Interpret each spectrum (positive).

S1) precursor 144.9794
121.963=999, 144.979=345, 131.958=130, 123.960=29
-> Reads as inorganic or metal-containing ion. This scan alone may not settle the call. Elutes at 7.5 min.

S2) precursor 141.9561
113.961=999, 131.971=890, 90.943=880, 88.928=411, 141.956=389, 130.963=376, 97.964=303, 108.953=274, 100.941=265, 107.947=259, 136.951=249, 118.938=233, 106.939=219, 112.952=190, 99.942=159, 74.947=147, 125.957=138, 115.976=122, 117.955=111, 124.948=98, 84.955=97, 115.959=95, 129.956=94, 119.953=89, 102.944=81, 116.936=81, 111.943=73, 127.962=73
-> Reads as inorganic or metal-containing ion. Elutes at 7.5 min.

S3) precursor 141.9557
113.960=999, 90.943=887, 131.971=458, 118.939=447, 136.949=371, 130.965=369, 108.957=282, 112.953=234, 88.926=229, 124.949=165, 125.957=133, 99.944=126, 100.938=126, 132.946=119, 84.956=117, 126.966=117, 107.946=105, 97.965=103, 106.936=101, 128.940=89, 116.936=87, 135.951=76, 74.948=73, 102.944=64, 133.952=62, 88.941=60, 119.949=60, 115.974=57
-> Reads as inorganic or metal-containing ion. Elutes at 7.6 min.

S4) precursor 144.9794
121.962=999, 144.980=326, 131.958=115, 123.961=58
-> Reads as inorganic or metal-containing ion. This scan alone may not settle the call. Elutes at 7.5 min.

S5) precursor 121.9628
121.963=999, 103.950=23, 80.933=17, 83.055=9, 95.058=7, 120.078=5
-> Reads as inorganic or metal-containing ion. Elutes at 7.5 min.

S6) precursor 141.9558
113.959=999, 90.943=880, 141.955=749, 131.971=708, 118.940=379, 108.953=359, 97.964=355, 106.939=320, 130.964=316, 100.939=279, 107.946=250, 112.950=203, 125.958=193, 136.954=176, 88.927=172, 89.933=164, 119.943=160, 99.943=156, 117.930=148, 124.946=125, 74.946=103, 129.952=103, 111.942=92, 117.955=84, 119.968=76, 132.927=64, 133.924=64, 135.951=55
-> Reads as inorganic or metal-containing ion. Elutes at 7.5 min.

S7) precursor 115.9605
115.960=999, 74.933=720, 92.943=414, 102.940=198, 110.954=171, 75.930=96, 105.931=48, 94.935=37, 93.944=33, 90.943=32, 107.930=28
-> Reads as inorganic or metal-containing ion. Elutes at 7.5 min.

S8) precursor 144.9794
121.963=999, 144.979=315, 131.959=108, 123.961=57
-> Reads as inorganic or metal-containing ion. This scan alone may not settle the call. Elutes at 7.5 min.

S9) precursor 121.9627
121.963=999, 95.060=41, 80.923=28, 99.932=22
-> Reads as inorganic or metal-containing ion. This scan alone may not settle the call. Elutes at 7.5 min.

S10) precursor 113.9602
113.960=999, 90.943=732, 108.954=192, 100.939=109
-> Reads as inorganic or metal-containing ion. Elutes at 7.6 min.

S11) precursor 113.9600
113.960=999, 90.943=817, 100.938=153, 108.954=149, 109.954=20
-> Reads as inorganic or metal-containing ion. Elutes at 7.5 min.

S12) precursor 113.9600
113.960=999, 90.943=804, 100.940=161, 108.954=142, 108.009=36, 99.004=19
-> Reads as inorganic or metal-containing ion. Elutes at 7.5 min.

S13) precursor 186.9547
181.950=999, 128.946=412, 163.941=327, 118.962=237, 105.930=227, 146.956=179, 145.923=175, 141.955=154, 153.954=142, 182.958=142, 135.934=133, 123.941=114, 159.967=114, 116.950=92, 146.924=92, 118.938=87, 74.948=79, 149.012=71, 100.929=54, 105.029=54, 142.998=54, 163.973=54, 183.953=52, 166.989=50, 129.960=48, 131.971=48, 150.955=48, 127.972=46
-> Reads as inorganic or metal-containing ion. This scan alone may not settle the call. Elutes at 7.6 min.

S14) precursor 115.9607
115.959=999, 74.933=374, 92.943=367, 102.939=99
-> Reads as inorganic or metal-containing ion. This scan alone may not settle the call. Elutes at 7.5 min.

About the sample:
Species: Homo sapiens
Acquired on: maXis
Study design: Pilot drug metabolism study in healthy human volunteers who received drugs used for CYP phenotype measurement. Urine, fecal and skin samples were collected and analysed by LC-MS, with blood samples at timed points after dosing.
Material: skin
Clinical group: healthy
Project: DrugMetabolism
